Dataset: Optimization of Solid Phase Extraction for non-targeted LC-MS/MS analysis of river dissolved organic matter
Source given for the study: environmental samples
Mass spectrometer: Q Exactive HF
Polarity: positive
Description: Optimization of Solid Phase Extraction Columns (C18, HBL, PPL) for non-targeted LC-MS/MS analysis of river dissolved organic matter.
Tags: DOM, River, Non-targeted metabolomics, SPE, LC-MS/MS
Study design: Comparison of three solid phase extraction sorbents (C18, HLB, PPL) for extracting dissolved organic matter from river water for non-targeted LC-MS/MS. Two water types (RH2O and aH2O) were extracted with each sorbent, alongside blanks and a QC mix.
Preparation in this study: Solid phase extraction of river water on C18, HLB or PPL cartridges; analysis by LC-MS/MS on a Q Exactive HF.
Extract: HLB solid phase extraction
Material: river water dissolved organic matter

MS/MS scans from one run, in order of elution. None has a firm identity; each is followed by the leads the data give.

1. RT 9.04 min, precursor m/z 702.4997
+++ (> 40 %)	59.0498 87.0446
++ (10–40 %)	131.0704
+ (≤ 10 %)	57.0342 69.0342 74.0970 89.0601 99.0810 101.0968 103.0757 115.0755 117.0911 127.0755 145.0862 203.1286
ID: C34H72NO13+; most likely C34H68O13 as [M+NH4]+. No structure assigned.
Assigned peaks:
m/z 131.0704 C6H11O3+
m/z 127.0755 C7H11O2+
m/z 117.0911 C6H13O2+
m/z 103.0757 C5H11O2+
m/z 87.0446 C4H7O2+
m/z 59.0498 C3H7O+

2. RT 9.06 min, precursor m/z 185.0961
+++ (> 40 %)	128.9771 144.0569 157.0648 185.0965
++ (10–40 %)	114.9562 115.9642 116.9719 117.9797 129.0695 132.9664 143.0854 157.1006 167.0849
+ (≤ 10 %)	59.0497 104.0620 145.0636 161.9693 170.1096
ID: Best ion formula, uncertain: C13H13O+. Possibly formed in the source.
Assigned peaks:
m/z 185.0965 precursor
m/z 167.0849 C13H11+
m/z 157.1006 C12H13+
m/z 157.0648 C11H9O+
m/z 144.0569 C10H8O+•
m/z 143.0854 C11H11+
m/z 129.0695 C10H9+
m/z 104.0620 C8H8+•
m/z 59.0497 C3H7O+

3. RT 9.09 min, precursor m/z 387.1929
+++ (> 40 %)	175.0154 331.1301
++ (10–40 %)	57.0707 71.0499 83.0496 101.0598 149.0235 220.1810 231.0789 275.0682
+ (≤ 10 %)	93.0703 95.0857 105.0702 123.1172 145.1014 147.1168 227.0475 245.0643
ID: Best ion formula, uncertain: C21H27N2O5+.
Assigned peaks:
m/z 331.1301 C17H19N2O5+
m/z 149.0235 C8H5O3+
m/z 147.1168 C11H15+
m/z 145.1014 C11H13+
m/z 123.1172 C9H15+
m/z 105.0702 C8H9+
m/z 101.0598 C5H9O2+
m/z 95.0857 C7H11+
m/z 83.0496 C5H7O+
m/z 71.0499 C4H7O+
m/z 57.0707 C4H9+

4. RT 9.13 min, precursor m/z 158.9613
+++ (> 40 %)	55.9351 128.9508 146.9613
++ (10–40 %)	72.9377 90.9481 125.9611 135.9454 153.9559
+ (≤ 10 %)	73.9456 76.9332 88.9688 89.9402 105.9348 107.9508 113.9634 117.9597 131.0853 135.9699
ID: Reads as inorganic or metal-containing ion.

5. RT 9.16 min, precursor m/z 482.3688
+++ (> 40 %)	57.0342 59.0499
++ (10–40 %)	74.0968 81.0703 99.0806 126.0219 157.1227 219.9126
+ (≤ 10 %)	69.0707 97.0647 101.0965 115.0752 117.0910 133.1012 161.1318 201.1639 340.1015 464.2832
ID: C24H52NO8+; most likely C24H48O8 as [M+NH4]+. No structure assigned.
Assigned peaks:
m/z 201.1639 C15H21+
m/z 161.1318 C12H17+
m/z 157.1227 C9H17O2+
m/z 133.1012 C10H13+
m/z 117.0910 C6H13O2+
m/z 115.0752 C6H11O2+
m/z 101.0965 C6H13O+
m/z 99.0806 C6H11O+
m/z 97.0647 C6H9O+
m/z 81.0703 C6H9+
m/z 69.0707 C5H9+
m/z 59.0499 C3H7O+
m/z 57.0342 C3H5O+
Possible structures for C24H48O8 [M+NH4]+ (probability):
C=CCOCC(C)OCC(C)OCC(C)OCC(C)OCC(C)OCC(C)OCC(C)O (in silico): 22%
other: 78%

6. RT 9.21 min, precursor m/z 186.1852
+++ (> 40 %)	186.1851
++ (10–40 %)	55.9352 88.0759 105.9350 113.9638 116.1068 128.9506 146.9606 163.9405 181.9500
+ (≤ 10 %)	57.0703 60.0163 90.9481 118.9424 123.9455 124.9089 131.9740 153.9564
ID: C11H24NO+; most likely C11H23NO as [M+H]+. No structure assigned.

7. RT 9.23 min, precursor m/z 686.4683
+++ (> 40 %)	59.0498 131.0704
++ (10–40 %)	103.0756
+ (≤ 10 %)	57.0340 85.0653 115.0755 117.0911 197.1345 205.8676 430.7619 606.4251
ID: C33H68NO13+; most likely C33H64O13 as [M+NH4]+. No structure assigned.
Assigned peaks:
m/z 131.0704 C6H11O3+
m/z 117.0911 C6H13O2+
m/z 115.0755 C6H11O2+
m/z 103.0756 C5H11O2+
m/z 59.0498 C3H7O+
m/z 57.0340 C3H5O+

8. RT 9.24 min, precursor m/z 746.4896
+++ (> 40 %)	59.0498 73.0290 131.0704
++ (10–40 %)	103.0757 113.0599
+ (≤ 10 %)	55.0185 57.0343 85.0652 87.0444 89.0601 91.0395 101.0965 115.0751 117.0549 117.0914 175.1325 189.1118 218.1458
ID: Best ion formula, uncertain: C35H72NO15+.
Assigned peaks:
m/z 131.0704 C6H11O3+
m/z 117.0914 C6H13O2+
m/z 113.0599 C6H9O2+
m/z 103.0757 C5H11O2+
m/z 73.0290 C3H5O2+
m/z 59.0498 C3H7O+
m/z 57.0343 C3H5O+

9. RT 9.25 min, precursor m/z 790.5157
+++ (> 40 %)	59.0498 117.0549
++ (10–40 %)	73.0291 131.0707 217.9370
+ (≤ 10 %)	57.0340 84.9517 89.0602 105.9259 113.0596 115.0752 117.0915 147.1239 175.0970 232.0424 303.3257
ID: Fragments with one fitting formula: 131.0707 C6H11O3+, 117.0549 C5H9O3+, 113.0596 C6H9O2+, 89.0602 C4H9O2+, 57.0340 C3H5O+.

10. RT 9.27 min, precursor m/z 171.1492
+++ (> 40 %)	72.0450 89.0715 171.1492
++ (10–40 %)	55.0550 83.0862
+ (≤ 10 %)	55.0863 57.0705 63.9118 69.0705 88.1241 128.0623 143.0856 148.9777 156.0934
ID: C9H19N2O+; most likely C9H18N2O as [M+H]+. No structure assigned.
Assigned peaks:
m/z 171.1492 precursor
m/z 89.0715 C3H9N2O+
m/z 83.0862 C6H11+
m/z 72.0450 C3H6NO+
m/z 55.0550 C4H7+
Possible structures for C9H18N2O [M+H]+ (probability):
3-Cyclohexyl-1,1-dimethylurea, CN(C)C(=O)NC1CCCCC1: 24%
other: 76%

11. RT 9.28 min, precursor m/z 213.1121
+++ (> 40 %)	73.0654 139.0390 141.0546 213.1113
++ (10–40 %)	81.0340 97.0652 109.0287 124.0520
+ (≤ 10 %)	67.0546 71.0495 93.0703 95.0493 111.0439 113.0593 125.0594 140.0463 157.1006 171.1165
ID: C11H17O4+; most likely C11H16O4 as [M+H]+. No structure assigned.
Assigned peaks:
m/z 213.1113 precursor
m/z 141.0546 C7H9O3+
m/z 139.0390 C7H7O3+
m/z 125.0594 C7H9O2+
m/z 124.0520 C7H8O2+•
m/z 113.0593 C6H9O2+
m/z 111.0439 C6H7O2+
m/z 109.0287 C6H5O2+
m/z 97.0652 C6H9O+
m/z 95.0493 C6H7O+
m/z 93.0703 C7H9+
m/z 81.0340 C5H5O+
m/z 73.0654 C4H9O+
m/z 71.0495 C4H7O+
m/z 67.0546 C5H7+

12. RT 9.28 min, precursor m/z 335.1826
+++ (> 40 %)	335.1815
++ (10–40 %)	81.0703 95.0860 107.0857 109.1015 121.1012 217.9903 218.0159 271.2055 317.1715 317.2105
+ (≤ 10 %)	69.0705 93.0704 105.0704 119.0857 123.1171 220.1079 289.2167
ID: Best ion formula, uncertain: C17H28NaO5+.
Assigned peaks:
m/z 335.1815 precursor
m/z 123.1171 C9H15+
m/z 121.1012 C9H13+
m/z 119.0857 C9H11+
m/z 109.1015 C8H13+
m/z 107.0857 C8H11+
m/z 105.0704 C8H9+
m/z 95.0860 C7H11+
m/z 93.0704 C7H9+
m/z 81.0703 C6H9+
m/z 69.0705 C5H9+

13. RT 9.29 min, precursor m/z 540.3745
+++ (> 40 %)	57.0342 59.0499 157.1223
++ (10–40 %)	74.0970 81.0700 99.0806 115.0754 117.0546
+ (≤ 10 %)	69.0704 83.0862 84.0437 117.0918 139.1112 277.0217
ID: Fragments with one fitting formula: 157.1223 C9H17O2+, 117.0546 C5H9O3+, 115.0754 C6H11O2+, 99.0806 C6H11O+, 81.0700 C6H9+, 74.0970 C4H12N+, 69.0704 C5H9+.

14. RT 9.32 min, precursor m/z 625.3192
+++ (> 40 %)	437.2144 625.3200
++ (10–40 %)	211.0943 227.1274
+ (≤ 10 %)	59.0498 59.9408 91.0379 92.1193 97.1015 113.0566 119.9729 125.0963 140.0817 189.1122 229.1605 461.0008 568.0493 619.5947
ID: Best ion formula, uncertain: C30H50NaO12+.
Assigned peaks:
m/z 625.3200 precursor
m/z 437.2144 C21H34NaO8+
m/z 227.1274 C12H19O4+
m/z 211.0943 C9H16NaO4+
m/z 189.1122 C9H17O4+
m/z 125.0963 C8H13O+
m/z 113.0566 C4H10NaO2+
m/z 97.1015 C7H13+
m/z 59.0498 C3H7O+

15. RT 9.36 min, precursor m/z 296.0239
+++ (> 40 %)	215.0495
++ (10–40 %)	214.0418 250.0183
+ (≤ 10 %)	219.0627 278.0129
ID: Likely Diclofenac, O=C(O)Cc1ccccc1Nc1c(Cl)cccc1Cl (C14H11Cl2NO2, [M+H]+). Class: Benzene and substituted derivatives.
Assigned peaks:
m/z 250.0183 C13H10Cl2N+
m/z 215.0495 C13H10ClN+•
m/z 214.0418 C13H9ClN+
Possible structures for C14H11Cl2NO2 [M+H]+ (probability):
Diclofenac, O=C(O)Cc1ccccc1Nc1c(Cl)cccc1Cl: 80%
2-[3-amino-2-(2,6-dichlorophenyl)phenyl]acetic acid, Nc1cccc(CC(=O)O)c1-c1c(Cl)cccc1Cl: 5%
other: 15%

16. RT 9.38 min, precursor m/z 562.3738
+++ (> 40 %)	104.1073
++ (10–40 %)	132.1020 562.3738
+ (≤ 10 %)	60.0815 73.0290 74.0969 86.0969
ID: [M+H]+ of C32H51NO7; a weak lead is LDGCC 22:6, CCC=CCC=CCC=CCC=CCC=CCC=CCCC(=O)OCC(O)COC(OCC[N+](C)(C)C)C(=O)[O-] or something close to it.
Assigned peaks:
m/z 562.3738 precursor
m/z 132.1020 C6H14NO2+
m/z 104.1073 C5H14NO+
m/z 86.0969 C5H12N+
m/z 73.0290 C3H5O2+
m/z 60.0815 C3H10N+
Possible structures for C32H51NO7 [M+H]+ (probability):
LDGCC 22:6, CCC=CCC=CCC=CCC=CCC=CCC=CCCC(=O)OCC(O)COC(OCC[N+](C)(C)C)C(=O)[O-]: 66%
CCC=CCC=CCC=CCC=CCC=CCC=CCCC(=O)OC(CO)COC(OCC[N+](C)(C)C)C(=O)[O-] (in silico): 3%
other: 31%

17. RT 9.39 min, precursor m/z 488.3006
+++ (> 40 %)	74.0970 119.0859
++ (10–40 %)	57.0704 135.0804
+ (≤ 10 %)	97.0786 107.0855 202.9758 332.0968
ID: Tentative formulas, best first: C28H42NO6+, score 0.88. Assuming C28H42NO6+: assigned ions: 135.0804 C9H11O+, 119.0859 C9H11+, 107.0855 C8H11+, 74.0970 C4H12N+, 57.0704 C4H9+.

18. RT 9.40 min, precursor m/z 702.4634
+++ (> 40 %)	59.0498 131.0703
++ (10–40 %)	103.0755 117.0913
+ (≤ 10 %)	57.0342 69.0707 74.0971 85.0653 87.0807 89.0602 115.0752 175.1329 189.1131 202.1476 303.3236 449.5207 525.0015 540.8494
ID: C33H68NO14+; most likely C33H64O14 as [M+NH4]+. No structure assigned. Class: Carboxylic acids and derivatives.
Assigned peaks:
m/z 131.0703 C6H11O3+
m/z 117.0913 C6H13O2+
m/z 103.0755 C5H11O2+
m/z 69.0707 C5H9+
m/z 59.0498 C3H7O+

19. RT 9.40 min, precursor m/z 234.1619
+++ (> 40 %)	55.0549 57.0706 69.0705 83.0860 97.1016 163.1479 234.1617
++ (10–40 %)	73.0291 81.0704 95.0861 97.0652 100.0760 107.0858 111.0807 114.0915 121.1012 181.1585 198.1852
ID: Best ion formula, uncertain: C12H25ClNO+.
Assigned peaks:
m/z 234.1617 precursor
m/z 198.1852 C12H24NO+
m/z 121.1012 C9H13+
m/z 114.0915 C6H12NO+
m/z 111.0807 C7H11O+
m/z 107.0858 C8H11+
m/z 100.0760 C5H10NO+
m/z 97.1016 C7H13+
m/z 97.0652 C6H9O+
m/z 95.0861 C7H11+
m/z 83.0860 C6H11+
m/z 81.0704 C6H9+
m/z 69.0705 C5H9+
m/z 57.0706 C4H9+
m/z 55.0549 C4H7+
Possible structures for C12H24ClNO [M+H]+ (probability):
12-chlorododecanamide, NC(=O)CCCCCCCCCCCCl: 37%
other: 63%

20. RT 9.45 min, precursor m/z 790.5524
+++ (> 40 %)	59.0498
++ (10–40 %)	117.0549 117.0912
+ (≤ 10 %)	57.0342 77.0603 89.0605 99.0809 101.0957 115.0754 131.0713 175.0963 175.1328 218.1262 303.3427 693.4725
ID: Best ion formula, uncertain: C38H80NO15+. The call may need more than this one scan.
Assigned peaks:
m/z 117.0912 C6H13O2+
m/z 117.0549 C5H9O3+
m/z 59.0498 C3H7O+
m/z 57.0342 C3H5O+

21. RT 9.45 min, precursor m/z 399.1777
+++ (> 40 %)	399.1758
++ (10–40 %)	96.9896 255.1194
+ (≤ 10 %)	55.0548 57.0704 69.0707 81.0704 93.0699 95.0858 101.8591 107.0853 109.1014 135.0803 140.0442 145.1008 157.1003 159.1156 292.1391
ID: Fragments with one fitting formula: 135.0803 C9H11O+, 109.1014 C8H13+, 107.0853 C8H11+, 95.0858 C7H11+, 93.0699 C7H9+, 81.0704 C6H9+, 57.0704 C4H9+, 55.0548 C4H7+.

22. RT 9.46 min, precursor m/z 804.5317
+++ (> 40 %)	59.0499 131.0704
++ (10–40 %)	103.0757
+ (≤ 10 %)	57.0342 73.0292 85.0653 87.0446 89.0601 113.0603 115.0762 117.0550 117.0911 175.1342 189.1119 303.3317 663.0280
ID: Fragments with one fitting formula: 131.0704 C6H11O3+, 117.0911 C6H13O2+, 103.0757 C5H11O2+.

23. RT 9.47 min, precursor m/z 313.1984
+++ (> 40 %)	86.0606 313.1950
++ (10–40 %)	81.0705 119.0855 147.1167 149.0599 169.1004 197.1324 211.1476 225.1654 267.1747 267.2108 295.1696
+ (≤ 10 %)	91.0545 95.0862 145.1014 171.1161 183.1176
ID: Fragments with one fitting formula: 147.1167 C11H15+, 145.1014 C11H13+, 119.0855 C9H11+, 95.0862 C7H11+, 91.0545 C7H7+, 86.0606 C4H8NO+, 81.0705 C6H9+. Commonly read as 91.0545 (benzyl or tropylium), though other structures fit.

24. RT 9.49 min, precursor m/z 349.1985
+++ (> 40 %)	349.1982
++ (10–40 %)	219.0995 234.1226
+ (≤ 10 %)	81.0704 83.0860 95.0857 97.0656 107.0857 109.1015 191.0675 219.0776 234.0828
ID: Best ion formula, uncertain: C18H30NaO5+. This ion alone may not settle the call.
Assigned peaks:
m/z 349.1982 precursor
m/z 219.0995 C11H16NaO3+
m/z 191.0675 C9H12NaO3+
m/z 107.0857 C8H11+
m/z 95.0857 C7H11+

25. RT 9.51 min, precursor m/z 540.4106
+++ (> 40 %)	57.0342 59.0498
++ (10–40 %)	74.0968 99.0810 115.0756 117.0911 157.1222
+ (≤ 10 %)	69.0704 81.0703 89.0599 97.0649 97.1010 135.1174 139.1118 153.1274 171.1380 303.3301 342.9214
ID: C27H58NO9+; most likely C27H54O9 as [M+NH4]+. No structure assigned.
Assigned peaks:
m/z 171.1380 C10H19O2+
m/z 157.1222 C9H17O2+
m/z 153.1274 C10H17O+
m/z 139.1118 C9H15O+
m/z 135.1174 C10H15+
m/z 117.0911 C6H13O2+
m/z 115.0756 C6H11O2+
m/z 99.0810 C6H11O+
m/z 97.1010 C7H13+
m/z 97.0649 C6H9O+
m/z 89.0599 C4H9O2+
m/z 81.0703 C6H9+
m/z 69.0704 C5H9+
m/z 59.0498 C3H7O+
m/z 57.0342 C3H5O+
Possible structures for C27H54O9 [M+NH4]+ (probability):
C=CCOCC(C)OCC(C)OCC(C)OCC(C)OCC(C)OCC(C)OCC(C)OCC(C)O (in silico): 19%
C=CCOC(C)COC(C)COC(C)COC(C)COC(C)COC(C)COC(C)COC(C)CO (in silico): 3%
other: 78%
